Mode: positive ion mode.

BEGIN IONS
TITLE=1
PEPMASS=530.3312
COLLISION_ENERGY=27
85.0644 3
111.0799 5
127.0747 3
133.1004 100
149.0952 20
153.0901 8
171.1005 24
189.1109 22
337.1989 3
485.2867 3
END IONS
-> Ranked ion formulas (unconfirmed): C27H48NO9+, score 0.54. Assuming C27H48NO9+: fragment formulas: 189.1109 C9H17O4+, 171.1005 C9H15O3+, 153.0901 C9H13O2+, 149.0952 C10H13O+, 133.1004 C10H13+, 111.0799 C7H11O+. The spectrum may be mixed. RT 3.6 min.

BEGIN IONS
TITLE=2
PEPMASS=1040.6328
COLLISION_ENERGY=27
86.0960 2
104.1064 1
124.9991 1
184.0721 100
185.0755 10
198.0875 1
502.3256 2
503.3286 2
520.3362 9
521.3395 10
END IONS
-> Reads as multiply charged ion. This ion alone may not settle the call. Confidence 0.90. The spectrum may be mixed. RT 2.3 min.

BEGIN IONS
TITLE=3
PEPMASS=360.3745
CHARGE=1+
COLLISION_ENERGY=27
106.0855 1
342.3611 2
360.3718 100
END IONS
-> Tentative composition C22H48NO2+. What was isolated is the M+2 isotope of that ion. RT 4.7 min.

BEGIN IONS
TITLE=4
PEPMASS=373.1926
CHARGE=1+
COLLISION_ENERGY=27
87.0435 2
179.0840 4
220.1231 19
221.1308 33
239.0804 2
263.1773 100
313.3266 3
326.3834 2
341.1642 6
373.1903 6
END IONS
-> Ranked ion formulas (unconfirmed): C22H30O3P+, score 0.54; C24H25N2O2+, score 0.09. Assuming C22H30O3P+: assigned ions: 263.1773 C20H23+, 221.1308 C17H17+, 179.0840 C14H11+. RT 3.2 min.

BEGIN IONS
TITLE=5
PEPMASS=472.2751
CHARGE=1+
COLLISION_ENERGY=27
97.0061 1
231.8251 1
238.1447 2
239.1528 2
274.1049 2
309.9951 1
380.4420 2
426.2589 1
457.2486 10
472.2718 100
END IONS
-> Likely formula C33H33N3 ([M+H]+, ion C33H34N3+). This scan alone may not settle the call. Confidence 0.89. RT 4.2 min.
Ranked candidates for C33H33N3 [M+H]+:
  CN(C)c1ccc(C(c2ccc(N(C)C)cc2)c2ccc(Nc3ccccc3)c3ccccc23)cc1 (0.40)
  other (0.60)
Peak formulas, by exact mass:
  m/z 238.1447 C16H18N2+•
  m/z 239.1528 C16H19N2+
  m/z 457.2486 C32H31N3+•
  m/z 472.2718 C33H34N3+ (precursor)

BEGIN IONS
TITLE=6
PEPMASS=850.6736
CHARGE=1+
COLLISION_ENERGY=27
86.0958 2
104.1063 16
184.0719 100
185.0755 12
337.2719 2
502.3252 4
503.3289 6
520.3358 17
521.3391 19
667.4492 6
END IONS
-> Likely the lipid PC O-42:5 (C50H92NO7P, [M+H]+). Confidence 0.77. RT 2.7 min.
Peak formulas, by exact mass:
  m/z 104.1063 C5H14NO+
  m/z 184.0719 C5H15NO4P+
  m/z 502.3252 C26H49NO6P+
  m/z 520.3358 C26H51NO7P+

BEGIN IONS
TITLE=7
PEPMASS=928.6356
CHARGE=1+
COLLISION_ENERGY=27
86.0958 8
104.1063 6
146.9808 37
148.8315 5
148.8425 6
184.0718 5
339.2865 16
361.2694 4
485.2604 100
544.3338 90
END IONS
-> Small ions: 104.1063 C5H14NO+, 86.0958 C5H12N+. RT 3.3 min.

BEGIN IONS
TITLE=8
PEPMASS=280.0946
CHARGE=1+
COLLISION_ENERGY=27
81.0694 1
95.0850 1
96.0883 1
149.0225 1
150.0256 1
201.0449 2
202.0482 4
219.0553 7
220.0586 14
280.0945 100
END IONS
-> Probably not a sample metabolite as such: calcium adduct ion, CaC11H18N3O3+. Confidence 0.67. RT 1.0 min.

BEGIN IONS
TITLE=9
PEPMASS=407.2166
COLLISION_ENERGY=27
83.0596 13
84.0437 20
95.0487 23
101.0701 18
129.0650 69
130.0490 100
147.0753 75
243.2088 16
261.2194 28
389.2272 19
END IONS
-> Ranked ion formulas (unconfirmed): C21H31N2O6+, score 0.14. Small ions: 147.0753 C5H11N2O3+, 130.0490 C5H8NO3+, 129.0650 C5H9N2O2+, 101.0701 C4H9N2O+, 95.0487 C6H7O+, 84.0437 C4H6NO+, 83.0596 C4H7N2+. Possible markers: 84.0437 (glutamate or glutamine fragment). RT 1.5 min.

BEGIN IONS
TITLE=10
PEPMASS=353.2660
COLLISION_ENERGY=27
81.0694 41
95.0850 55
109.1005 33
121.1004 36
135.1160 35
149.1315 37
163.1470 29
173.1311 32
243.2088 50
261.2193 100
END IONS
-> Ranked ion formulas (unconfirmed): C19H38NaO4+, score 0.21. Small ions: 163.1470 C12H19+, 149.1315 C11H17+, 135.1160 C10H15+, 121.1004 C9H13+, 109.1005 C8H13+, 95.0850 C7H11+, 81.0694 C6H9+. The spectrum may be mixed. RT 1.4 min.

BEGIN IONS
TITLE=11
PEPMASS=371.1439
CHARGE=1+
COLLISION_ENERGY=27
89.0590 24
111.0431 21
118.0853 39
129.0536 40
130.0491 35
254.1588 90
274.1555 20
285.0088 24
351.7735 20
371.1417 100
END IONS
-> Small ions: 130.0491 C5H8NO3+, 129.0536 C6H9O3+, 118.0853 C5H12NO2+, 111.0431 C6H7O2+, 89.0590 C4H9O2+. Possible markers: 89.0590 (polyethylene glycol unit). RT 0.8 min.

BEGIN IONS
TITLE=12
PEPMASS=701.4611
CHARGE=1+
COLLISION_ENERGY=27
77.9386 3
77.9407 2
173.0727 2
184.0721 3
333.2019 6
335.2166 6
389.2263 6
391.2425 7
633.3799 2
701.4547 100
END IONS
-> Ranked ion formulas (unconfirmed): C39H66NaO9+, score 0.09. RT 4.6 min.

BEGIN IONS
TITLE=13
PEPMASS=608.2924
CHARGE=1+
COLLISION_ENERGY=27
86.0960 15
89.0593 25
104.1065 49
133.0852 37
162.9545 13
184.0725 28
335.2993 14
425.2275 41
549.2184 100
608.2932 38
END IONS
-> Small ions: 133.0852 C6H13O3+, 104.1065 C5H14NO+, 89.0593 C4H9O2+, 86.0960 C5H12N+. Possible markers: 133.0852 (polyethylene glycol unit), 104.1065 (choline), 89.0593 (polyethylene glycol unit). RT 0.8 min.

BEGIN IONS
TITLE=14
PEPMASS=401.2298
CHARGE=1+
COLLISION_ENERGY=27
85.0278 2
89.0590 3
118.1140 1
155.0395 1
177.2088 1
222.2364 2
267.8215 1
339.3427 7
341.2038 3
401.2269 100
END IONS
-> The ion is C22H34NaO5+. This ion alone may not settle the call. RT 2.8 min.

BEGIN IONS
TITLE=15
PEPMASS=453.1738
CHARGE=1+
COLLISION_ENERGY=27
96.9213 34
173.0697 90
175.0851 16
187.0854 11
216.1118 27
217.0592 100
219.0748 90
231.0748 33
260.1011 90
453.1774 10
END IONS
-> Unassigned. RT 0.6 min.

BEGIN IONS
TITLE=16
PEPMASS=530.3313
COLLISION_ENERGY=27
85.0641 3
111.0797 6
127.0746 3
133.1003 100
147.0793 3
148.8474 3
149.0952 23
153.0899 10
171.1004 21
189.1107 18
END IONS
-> Ranked ion formulas (unconfirmed): C27H48NO9+, score 0.45. Small ions: 171.1004 C9H15O3+, 149.0952 C10H13O+, 133.1003 C10H13+, 111.0797 C7H11O+. The spectrum may be mixed. RT 4.8 min.

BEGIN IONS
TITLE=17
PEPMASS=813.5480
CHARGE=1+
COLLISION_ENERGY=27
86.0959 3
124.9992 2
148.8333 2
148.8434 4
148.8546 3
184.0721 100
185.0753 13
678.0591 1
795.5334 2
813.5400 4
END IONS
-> The ion is C44H79NO10P+. What was isolated is the M+1 isotope of that ion. Confidence 0.95. RT 5.8 min.

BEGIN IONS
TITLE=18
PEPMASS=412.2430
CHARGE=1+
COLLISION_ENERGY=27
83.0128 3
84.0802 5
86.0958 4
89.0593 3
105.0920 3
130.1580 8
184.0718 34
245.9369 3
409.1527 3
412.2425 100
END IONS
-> Small ions: 130.1580 C8H20N+, 89.0593 C4H9O2+, 86.0958 C5H12N+, 84.0802 C5H10N+, 83.0128 C4H3O2+. RT 0.7 min.

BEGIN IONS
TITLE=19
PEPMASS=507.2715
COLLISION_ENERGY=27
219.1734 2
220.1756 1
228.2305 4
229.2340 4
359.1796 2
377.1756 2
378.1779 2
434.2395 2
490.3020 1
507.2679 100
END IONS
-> The ion is C29H40NaO6+. This ion alone may not settle the call. RT 2.8 min.

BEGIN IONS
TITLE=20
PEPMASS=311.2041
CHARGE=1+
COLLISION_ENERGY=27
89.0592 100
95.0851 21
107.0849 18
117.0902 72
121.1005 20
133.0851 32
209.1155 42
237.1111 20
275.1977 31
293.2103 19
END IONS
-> Small ions: 133.0851 C6H13O3+, 121.1005 C9H13+, 117.0902 C6H13O2+, 107.0849 C8H11+, 95.0851 C7H11+, 89.0592 C4H9O2+. Possible markers: 133.0851 (polyethylene glycol unit), 89.0592 (polyethylene glycol unit). The spectrum may be mixed. RT 0.7 min.

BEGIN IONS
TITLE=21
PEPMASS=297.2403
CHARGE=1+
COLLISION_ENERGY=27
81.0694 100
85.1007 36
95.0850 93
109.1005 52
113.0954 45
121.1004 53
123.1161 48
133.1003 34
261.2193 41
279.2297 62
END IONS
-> Small ions: 123.1161 C9H15+, 121.1004 C9H13+, 113.0954 C7H13O+, 109.1005 C8H13+, 95.0850 C7H11+, 85.1007 C6H13+, 81.0694 C6H9+. RT 1.8 min.

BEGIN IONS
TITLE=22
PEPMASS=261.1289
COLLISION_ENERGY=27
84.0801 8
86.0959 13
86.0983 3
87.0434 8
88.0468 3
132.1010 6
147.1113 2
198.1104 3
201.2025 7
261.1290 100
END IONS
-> Unassigned. The spectrum may be mixed. RT 0.8 min.

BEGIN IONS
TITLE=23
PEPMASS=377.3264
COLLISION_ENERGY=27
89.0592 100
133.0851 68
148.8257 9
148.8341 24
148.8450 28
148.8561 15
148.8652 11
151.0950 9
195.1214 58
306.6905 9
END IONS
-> Likely formula C21H44O5 ([M+H]+, ion C21H45O5+). Class: Organooxygen compounds. This scan alone may not settle the call. Confidence 0.92. The spectrum may be mixed. RT 4.6 min.
Ranked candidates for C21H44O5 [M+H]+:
  2-[2-[2-(2-tridecoxyethoxy)ethoxy]ethoxy]ethanol, CCCCCCCCCCCCCOCCOCCOCCOCCO (0.42)
  2-[2-[2-[2-(11-methyldodecoxy)ethoxy]ethoxy]ethoxy]ethanol, CC(C)CCCCCCCCCCOCCOCCOCCOCCO (0.03)
  other (0.55)
Peak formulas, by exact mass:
  m/z 151.0950 C6H15O4+
  m/z 195.1214 C8H19O5+

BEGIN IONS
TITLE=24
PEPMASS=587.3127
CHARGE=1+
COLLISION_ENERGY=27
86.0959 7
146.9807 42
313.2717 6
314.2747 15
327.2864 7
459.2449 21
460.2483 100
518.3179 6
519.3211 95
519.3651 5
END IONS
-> Ranked ion formulas (unconfirmed): C31H49NaO7P+, score 0.08. Small ions: 86.0959 C5H12N+. RT 3.0 min.

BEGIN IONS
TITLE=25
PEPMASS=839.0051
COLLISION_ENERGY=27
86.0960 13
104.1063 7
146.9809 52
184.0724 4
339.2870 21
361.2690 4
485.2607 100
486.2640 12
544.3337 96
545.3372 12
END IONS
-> Small ions: 104.1063 C5H14NO+, 86.0960 C5H12N+. The spectrum may be mixed. RT 3.3 min.

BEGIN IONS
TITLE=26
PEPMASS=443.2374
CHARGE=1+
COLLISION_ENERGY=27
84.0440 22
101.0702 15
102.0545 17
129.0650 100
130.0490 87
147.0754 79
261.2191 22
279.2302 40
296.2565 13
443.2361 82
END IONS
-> Ranked ion formulas (unconfirmed): C21H35N2O8+, score 0.11. Small ions: 147.0754 C5H11N2O3+, 130.0490 C5H8NO3+, 129.0650 C5H9N2O2+, 102.0545 C4H8NO2+, 101.0702 C4H9N2O+, 84.0440 C4H6NO+. Possible markers: 84.0440 (glutamate or glutamine fragment). RT 0.7 min.

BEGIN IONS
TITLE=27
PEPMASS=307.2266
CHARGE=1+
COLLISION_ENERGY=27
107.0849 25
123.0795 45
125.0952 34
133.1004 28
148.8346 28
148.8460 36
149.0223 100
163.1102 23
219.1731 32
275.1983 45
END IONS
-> Likely formula C19H30O3 ([M+H]+, ion C19H31O3+). Confidence 0.82. RT 3.1 min.
Peak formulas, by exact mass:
  m/z 107.0849 C8H11+
  m/z 123.0795 C8H11O+
  m/z 125.0952 C8H13O+
  m/z 133.1004 C10H13+
  m/z 163.1102 C11H15O+
  m/z 219.1731 C15H23O+
  m/z 275.1983 C18H27O2+

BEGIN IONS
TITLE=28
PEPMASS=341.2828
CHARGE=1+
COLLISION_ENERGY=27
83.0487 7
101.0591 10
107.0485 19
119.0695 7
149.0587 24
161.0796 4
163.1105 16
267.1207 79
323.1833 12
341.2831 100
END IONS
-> Small ions: 163.1105 C11H15O+, 119.0695 C5H11O3+, 107.0485 C7H7O+, 101.0591 C5H9O2+, 83.0487 C5H7O+. The spectrum may be mixed. RT 1.1 min.

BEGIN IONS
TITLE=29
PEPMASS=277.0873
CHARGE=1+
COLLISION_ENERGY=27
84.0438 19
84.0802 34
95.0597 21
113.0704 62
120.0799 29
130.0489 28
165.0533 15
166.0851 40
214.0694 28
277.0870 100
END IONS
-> Unknown. The spectrum may be mixed. RT 0.6 min.

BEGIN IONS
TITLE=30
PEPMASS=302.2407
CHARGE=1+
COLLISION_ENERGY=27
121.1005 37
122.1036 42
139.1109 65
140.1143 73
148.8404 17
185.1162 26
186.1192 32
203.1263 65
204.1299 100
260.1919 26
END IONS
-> Tentative composition C17H33O4+. What was isolated is the M+1 isotope of that ion. RT 4.8 min.

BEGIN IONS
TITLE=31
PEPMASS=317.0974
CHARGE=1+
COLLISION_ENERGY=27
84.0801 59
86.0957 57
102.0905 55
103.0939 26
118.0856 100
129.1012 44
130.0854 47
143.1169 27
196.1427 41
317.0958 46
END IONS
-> Ranked ion formulas (unconfirmed): C12H17N2O8+, score 0.45. Small ions: 143.1169 C7H15N2O+, 130.0854 C6H12NO2+, 129.1012 C6H13N2O+, 118.0856 C5H12NO2+, 102.0905 C5H12NO+, 86.0957 C5H12N+, 84.0801 C5H10N+. Possible markers: 86.0957 (leucine or isoleucine immonium), 84.0801 (lysine or pipecolate immonium). RT 0.7 min.

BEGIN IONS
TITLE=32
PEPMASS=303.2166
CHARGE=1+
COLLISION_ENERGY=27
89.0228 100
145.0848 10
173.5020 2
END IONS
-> The ion is C16H31O5+. Confidence 0.96. RT 3.0 min.
Peak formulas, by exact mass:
  m/z 89.0228 C3H5O3+
  m/z 145.0848 C7H13O3+

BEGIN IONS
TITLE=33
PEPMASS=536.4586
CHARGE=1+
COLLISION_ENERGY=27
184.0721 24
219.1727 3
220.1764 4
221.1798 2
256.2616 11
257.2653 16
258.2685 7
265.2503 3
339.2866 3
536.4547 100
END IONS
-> Unknown. RT 4.5 min.

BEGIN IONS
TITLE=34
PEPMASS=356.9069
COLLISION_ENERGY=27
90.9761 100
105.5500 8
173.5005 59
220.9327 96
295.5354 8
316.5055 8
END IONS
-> Reads as inorganic or metal-containing ion. Confidence 0.80. RT 0.2 min.

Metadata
Organism: Helicoverpa armigera
Acquired on: Thermo Fusion Tribrid Orbitrap
Method: positive mode
Time: early response (0.5-6 h)
Medium: artificial diet
Material: whole larvae
Treatment: artificial diet (control)
Sample metadata: sample source: Early
Project: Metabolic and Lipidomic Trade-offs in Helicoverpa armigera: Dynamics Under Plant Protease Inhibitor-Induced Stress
